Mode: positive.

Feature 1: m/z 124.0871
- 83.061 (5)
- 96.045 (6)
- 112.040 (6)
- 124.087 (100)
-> Best ion formula, uncertain: C6H10N3+. This scan alone may not settle the call. Elutes at 11.1 min.

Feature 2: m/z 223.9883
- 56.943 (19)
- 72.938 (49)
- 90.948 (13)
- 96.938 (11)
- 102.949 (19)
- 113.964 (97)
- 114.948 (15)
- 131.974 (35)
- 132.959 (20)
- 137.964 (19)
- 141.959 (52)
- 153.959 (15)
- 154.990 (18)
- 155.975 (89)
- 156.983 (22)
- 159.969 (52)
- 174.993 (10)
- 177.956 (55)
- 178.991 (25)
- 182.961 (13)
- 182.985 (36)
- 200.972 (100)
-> Likely inorganic or metal-containing ion. (p = 0.80). Elutes at 11.1 min.

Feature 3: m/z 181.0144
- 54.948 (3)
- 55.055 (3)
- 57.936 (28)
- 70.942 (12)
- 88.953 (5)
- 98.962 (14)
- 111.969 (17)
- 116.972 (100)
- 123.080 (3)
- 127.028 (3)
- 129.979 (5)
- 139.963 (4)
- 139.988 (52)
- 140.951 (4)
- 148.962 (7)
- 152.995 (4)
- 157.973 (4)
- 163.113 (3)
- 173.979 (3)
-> Likely inorganic or metal-containing ion. (p = 0.80). Elutes at 11.2 min.

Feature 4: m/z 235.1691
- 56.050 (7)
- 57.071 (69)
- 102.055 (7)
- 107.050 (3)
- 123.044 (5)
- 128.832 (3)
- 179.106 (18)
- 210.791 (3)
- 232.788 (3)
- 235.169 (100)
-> C15H23O2+; most likely C15H22O2 as [M+H]+. No structure assigned. This scan alone may not settle the call. (p = 0.83). Elutes at 11.2 min.
Possible structures for C15H22O2 [M+H]+ (probability): Petasol, C=C(C)C1CC2(C)C(=CC1=O)CCC(O)C2C: 30%; 3,5-Ditert-butyl-4-hydroxybenzaldehyde, CC(C)(C)c1cc(C=O)cc(C(C)(C)C)c1O: 27%; 3,5-Di-tert-butylsalicylaldehyde, CC(C)(C)c1cc(C=O)c(O)c(C(C)(C)C)c1: 5%; not listed: 38%
Fragment ions: m/z 235.169 precursor; m/z 123.044 C7H7O2+; m/z 107.050 C7H7O+; m/z 57.071 C4H9+

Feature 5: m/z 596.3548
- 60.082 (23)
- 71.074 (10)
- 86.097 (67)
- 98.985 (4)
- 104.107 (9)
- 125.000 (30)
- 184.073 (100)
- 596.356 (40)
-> Likely the lipid PC 20:1;O2 (C28H54NO10P, [M+H]+). (p = 0.78). Elutes at 11.2 min.
Fragment ions: m/z 596.356 precursor; m/z 184.073 C5H15NO4P+; m/z 125.000 C2H6O4P+; m/z 104.107 C5H14NO+; m/z 98.985 H4O4P+; m/z 86.097 C5H12N+; m/z 60.082 C3H10N+

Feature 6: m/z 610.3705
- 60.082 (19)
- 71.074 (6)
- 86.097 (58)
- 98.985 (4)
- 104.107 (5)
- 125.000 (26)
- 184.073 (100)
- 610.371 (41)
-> A weak lead: PC 21:1;O2, C29H56NO10P, [M+H]+. (p = 0.97). Elutes at 11.3 min.
Fragment ions: m/z 610.371 precursor; m/z 184.073 C5H15NO4P+; m/z 125.000 C2H6O4P+; m/z 104.107 C5H14NO+; m/z 86.097 C5H12N+; m/z 60.082 C3H10N+

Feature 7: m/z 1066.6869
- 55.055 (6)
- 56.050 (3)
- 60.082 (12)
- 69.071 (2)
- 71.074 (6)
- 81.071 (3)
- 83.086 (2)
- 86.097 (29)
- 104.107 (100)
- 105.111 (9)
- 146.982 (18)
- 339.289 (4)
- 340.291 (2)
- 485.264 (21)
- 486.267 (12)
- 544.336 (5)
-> Ion formula C52H104N2NaO14P2+; adduct and structure open. What was isolated is the M+1 isotope of that ion. (p = 0.97). Elutes at 11.3 min.

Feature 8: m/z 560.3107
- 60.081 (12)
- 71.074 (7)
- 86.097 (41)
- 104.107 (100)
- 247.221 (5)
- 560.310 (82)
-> Likely the lipid LPC 18:1 (C26H52NO7P, [M+K]+). Another ion of the same compound would help confirm this. (p = 0.90). Elutes at 11.3 min.
Fragment ions: m/z 560.310 precursor; m/z 104.107 C5H14NO+; m/z 86.097 C5H12N+; m/z 60.081 C3H10N+

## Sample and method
Acquired on: Q Exactive
Preparation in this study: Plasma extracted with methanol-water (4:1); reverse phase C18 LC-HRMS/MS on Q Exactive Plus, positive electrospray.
Sample: run type: pooled QC; method: C18 positive, Q Exactive Plus
Dataset: R 01.05 Mice sera fed with prebiotic or antibiotics
